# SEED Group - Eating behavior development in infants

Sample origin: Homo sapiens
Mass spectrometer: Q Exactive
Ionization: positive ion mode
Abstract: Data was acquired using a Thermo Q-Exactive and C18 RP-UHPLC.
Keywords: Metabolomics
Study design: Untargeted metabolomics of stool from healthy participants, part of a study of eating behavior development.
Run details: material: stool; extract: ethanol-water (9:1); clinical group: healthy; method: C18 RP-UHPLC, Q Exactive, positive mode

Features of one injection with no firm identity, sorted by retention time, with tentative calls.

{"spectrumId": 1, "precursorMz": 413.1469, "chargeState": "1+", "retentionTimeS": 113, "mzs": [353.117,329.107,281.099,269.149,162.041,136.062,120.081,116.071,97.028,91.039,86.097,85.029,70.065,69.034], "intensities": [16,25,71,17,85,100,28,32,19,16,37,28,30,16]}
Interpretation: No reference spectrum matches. No formula scored well. Small ions: 120.081 C8H10N+, 116.071 C5H10NO2+, 91.039 C3H7O3+, 86.097 C5H12N+, 85.029 C4H5O2+, 70.065 C4H8N+, 69.034 C4H5O+.

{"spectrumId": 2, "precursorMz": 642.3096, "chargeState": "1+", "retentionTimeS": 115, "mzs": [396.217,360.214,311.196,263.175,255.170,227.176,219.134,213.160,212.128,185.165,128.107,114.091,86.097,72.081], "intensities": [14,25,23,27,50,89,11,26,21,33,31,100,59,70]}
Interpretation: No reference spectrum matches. No formula scored well. Small ions: 86.097 C5H12N+, 72.081 C4H10N+.

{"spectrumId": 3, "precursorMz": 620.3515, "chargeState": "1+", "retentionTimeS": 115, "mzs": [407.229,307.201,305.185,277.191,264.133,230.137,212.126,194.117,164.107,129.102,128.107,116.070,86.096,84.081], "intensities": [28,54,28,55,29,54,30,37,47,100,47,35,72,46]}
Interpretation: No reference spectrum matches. No formula scored well. Small ions: 128.107 C7H14NO+, 116.070 C5H10NO2+, 86.096 C5H12N+, 84.081 C5H10N+.

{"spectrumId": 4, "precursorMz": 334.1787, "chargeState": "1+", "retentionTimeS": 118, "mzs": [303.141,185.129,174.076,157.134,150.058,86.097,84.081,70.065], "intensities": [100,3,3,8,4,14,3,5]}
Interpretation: Ion formula probably C14H28N3O4S+. The call may need more than this one scan. Much of the strong signal is not assigned to this ion.

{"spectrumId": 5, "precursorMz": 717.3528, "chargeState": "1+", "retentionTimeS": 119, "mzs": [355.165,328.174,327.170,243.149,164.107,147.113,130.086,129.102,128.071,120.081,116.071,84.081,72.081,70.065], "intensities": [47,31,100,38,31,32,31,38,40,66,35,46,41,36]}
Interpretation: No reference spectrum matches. No formula scored well. Small ions: 147.113 C6H15N2O2+, 120.081 C8H10N+, 116.071 C5H10NO2+, 84.081 C5H10N+, 72.081 C4H10N+, 70.065 C4H8N+.

{"spectrumId": 6, "precursorMz": 421.2163, "chargeState": "1+", "retentionTimeS": 120, "mzs": [421.214,385.201,323.197,262.129,244.118,210.112,164.107,128.107,116.071,97.028,86.097,85.028,84.081,70.065], "intensities": [36,27,36,39,62,41,41,28,34,25,100,29,35,33], "ann": ["C18H33N2O9+ precursor","","C17H27N2O4+ loss of CH6O5","C11H20NO6+","C11H18NO5+","C11H16NO3+","C10H14NO+","C7H14NO+","C5H10NO2+","C5H5O2+","C5H12N+","C4H5O2+","C5H10N+","C4H8N+"]}
Interpretation: Ion C18H33N2O9+, likely [M+H]+ of C18H32N2O9; structure open. Likely class: Carboxylic acids and derivatives.

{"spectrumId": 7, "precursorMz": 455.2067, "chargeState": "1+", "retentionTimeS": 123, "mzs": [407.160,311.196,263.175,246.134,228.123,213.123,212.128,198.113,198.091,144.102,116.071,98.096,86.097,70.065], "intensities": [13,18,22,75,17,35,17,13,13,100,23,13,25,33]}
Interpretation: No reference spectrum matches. No formula scored well. Small ions: 144.102 C7H14NO2+, 116.071 C5H10NO2+, 98.096 C6H12N+, 86.097 C5H12N+, 70.065 C4H8N+.

{"spectrumId": 8, "precursorMz": 377.2275, "chargeState": "1+", "retentionTimeS": 129, "mzs": [377.228,323.197,245.186,218.139,201.123,200.127,164.107,152.107,139.123,116.071,104.053,88.039,86.097,70.065], "intensities": [26,93,16,96,33,37,38,21,20,21,16,23,100,38], "ann": ["C17H33N2O7+ precursor","C17H27N2O4+ loss of 3 H2O","C12H25N2O3+","C10H20NO4+","C9H17N2O3+","","C10H14NO+","C9H14NO+","C8H15N2+","C5H10NO2+","","C3H6NO2+","C5H12N+","C4H8N+"]}
Interpretation: Ion formula probably C17H33N2O7+.

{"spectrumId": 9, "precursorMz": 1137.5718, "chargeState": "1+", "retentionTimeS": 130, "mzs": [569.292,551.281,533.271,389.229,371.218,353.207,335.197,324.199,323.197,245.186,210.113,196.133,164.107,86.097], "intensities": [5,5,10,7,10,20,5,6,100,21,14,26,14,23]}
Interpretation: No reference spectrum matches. No formula scored well. Small ions: 164.107 C10H14NO+, 86.097 C5H12N+.

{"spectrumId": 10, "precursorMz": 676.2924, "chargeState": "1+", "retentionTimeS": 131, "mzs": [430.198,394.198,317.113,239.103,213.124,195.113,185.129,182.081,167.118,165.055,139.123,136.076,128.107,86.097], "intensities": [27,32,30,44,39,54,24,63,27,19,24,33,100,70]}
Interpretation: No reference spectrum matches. No formula scored well. Small ions: 139.123 C8H15N2+, 136.076 C8H10NO+, 86.097 C5H12N+.

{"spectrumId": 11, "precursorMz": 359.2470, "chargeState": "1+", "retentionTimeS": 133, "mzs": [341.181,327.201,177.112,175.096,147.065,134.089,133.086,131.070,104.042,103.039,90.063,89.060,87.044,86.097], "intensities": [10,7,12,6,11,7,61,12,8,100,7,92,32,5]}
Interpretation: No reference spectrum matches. No formula scored well. Small ions: 103.039 C4H7O3+, 89.060 C4H9O2+, 87.044 C4H7O2+.

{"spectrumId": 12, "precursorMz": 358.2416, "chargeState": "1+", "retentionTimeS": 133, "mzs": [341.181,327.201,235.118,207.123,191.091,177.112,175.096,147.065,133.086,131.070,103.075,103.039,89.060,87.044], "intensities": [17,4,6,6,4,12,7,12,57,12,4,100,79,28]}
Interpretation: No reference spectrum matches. No formula scored well. Small ions: 103.039 C4H7O3+, 89.060 C4H9O2+, 87.044 C4H7O2+.

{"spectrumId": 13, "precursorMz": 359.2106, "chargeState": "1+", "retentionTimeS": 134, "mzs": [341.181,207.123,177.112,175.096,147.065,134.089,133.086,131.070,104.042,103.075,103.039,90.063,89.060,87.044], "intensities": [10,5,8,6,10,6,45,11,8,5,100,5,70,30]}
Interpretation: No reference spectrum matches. No formula scored well. Small ions: 103.039 C4H7O3+, 89.060 C4H9O2+, 87.044 C4H7O2+.

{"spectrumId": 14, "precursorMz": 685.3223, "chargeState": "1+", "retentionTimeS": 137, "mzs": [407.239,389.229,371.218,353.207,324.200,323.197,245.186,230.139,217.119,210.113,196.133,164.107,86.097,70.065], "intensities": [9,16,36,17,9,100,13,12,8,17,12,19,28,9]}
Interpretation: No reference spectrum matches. No formula scored well. Small ions: 164.107 C10H14NO+, 86.097 C5H12N+, 70.065 C4H8N+.

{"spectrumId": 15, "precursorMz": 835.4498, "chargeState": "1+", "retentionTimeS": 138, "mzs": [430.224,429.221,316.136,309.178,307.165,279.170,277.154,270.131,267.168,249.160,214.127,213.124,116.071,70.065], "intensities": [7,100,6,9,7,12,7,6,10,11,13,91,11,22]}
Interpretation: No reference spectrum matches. No formula scored well. Small ions: 116.071 C5H10NO2+, 70.065 C4H8N+.
